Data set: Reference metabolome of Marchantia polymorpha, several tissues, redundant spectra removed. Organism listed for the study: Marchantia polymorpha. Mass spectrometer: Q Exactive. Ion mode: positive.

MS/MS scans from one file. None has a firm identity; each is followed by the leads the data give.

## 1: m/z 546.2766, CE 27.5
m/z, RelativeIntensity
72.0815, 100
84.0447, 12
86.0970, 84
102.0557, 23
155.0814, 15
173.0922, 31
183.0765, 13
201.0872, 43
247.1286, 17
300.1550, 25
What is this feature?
Tentative composition C23H40N5O10+.
Ranked candidates for C23H39N5O10 [M+H]+: CC(C)CC(NC(=O)C(C)NC(=O)C(N)CCC(=O)O)C(=O)NC(C(=O)NC(CC(=O)O)C(=O)O)C(C)C (in silico) 0.07 | CCC(C)C(NC(=O)C(N)C(C)C)C(=O)NC(CCC(=O)O)C(=O)NC(C)C(=O)NC(CC(=O)O)C(=O)O (in silico) 0.03 | not listed 0.90

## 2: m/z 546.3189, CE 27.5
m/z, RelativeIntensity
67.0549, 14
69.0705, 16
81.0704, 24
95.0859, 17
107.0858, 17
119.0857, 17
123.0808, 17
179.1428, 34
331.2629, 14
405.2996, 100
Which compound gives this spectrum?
Peaks explained: 179.1428 C12H19O+, 107.0858 C8H11+, 81.0704 C6H9+. Ion formula C27H49NO8P+; adduct and structure open. Likely class: Glycerophospholipids.

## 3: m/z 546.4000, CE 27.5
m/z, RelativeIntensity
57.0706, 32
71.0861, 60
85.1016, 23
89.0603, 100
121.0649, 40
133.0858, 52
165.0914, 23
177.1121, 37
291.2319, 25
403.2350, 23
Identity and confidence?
Assigned ions: 121.0649 C8H9O+, 71.0861 C5H11+, 57.0706 C4H9+. [M+NH4]+ of C29H52O8; best candidate, uncertain: CCCCCCCCCc1ccc(OCCOCCOCCOCCOCCOCCOCCO)cc1. Likely class: Phenol ethers.
Ranked candidates for C29H52O8 [M+NH4]+: CCCCCCCCCc1ccc(OCCOCCOCCOCCOCCOCCOCCO)cc1 0.55 | CCCCCCC(C)(C)c1ccc(OCCOCCOCCOCCOCCOCCOCCO)cc1 0.09 | CCC(C)CCC(CC)c1ccc(OCCOCCOCCOCCOCCOCCOCCO)cc1 0.04 | not listed 0.32

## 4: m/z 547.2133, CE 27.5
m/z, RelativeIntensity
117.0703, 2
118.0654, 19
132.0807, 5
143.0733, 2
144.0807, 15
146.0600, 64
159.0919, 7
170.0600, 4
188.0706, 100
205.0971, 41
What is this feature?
Ranked ion formulas (unconfirmed): C23H35N2O13+, score 0.67. If C23H35N2O13+: fragment formulas: 188.0706 C11H10NO2+, 146.0600 C9H8NO+.

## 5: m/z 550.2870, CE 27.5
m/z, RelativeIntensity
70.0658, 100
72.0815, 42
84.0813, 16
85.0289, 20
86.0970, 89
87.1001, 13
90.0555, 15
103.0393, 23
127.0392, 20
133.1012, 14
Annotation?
By mass alone: 127.0392 C6H7O3+, 103.0393 C4H7O3+, 90.0555 C3H8NO2+, 86.0970 C5H12N+, 85.0289 C4H5O2+, 84.0813 C5H10N+, 72.0815 C4H10N+, 70.0658 C4H8N+. Ranked ion formulas (unconfirmed): C25H44NO12+, score 0.22.

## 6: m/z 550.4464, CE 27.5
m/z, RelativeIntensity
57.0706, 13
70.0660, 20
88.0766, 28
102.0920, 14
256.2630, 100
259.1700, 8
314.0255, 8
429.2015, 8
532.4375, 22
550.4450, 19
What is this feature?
Losses from the precursor: H2O to 532.4375. Ion C33H60NO5+, likely [M+H]+ of C33H59NO5; structure open.

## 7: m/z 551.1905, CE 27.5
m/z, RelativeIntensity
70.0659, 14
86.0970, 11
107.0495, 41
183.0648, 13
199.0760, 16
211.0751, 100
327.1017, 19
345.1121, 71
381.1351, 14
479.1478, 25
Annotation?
By mass alone: 107.0495 C7H7O+, 86.0970 C5H12N+.

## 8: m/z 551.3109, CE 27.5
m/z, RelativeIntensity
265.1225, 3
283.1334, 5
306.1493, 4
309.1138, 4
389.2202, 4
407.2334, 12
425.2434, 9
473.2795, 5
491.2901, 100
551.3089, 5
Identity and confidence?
Losses from the precursor: C2H4O2 to 491.2901. Peaks explained: 425.2434 C25H33N2O4+, 407.2334 C25H31N2O3+, 283.1334 C18H19O3+. Tentative composition C32H43N2O6+.

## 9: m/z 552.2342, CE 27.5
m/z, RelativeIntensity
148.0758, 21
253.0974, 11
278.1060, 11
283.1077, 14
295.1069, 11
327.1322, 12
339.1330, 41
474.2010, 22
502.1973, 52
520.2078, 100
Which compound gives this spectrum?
Ranked ion formulas (unconfirmed): C29H34N3O8+, score 0.35.

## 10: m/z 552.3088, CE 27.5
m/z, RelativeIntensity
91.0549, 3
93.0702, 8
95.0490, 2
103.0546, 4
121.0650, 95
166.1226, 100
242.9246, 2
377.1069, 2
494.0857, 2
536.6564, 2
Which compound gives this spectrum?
Ranked ion formulas (unconfirmed): C29H47NO7P+, score 0.63. Top candidate: [M+H]+ of C29H46NO7P. If C29H47NO7P+: fragment formulas: 166.1226 C10H16NO+, 121.0650 C8H9O+.

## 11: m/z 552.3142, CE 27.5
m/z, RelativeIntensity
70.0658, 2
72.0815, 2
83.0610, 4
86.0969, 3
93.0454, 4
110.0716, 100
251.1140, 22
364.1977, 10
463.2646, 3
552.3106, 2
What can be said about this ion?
Tentative composition C25H42N7O7+.

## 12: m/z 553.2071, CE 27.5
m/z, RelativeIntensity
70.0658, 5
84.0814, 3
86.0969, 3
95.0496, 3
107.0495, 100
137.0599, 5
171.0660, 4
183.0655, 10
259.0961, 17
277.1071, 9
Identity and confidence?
By mass alone: 107.0495 C7H7O+.

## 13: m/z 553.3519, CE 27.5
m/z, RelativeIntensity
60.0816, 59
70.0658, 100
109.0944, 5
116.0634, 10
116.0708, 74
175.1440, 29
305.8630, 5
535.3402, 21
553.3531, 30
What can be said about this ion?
By mass alone: 116.0708 C5H10NO2+, 70.0658 C4H8N+.

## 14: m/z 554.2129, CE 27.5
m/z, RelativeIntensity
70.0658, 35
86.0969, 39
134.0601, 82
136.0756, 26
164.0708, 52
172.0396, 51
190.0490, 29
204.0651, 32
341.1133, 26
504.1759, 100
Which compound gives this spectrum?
By mass alone: 136.0756 C8H10NO+, 134.0601 C8H8NO+, 86.0969 C5H12N+, 70.0658 C4H8N+.

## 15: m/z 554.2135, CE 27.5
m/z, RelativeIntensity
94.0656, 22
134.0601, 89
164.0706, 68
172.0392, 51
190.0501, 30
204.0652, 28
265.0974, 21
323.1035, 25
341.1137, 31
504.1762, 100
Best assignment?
By mass alone: 94.0656 C6H8N+.
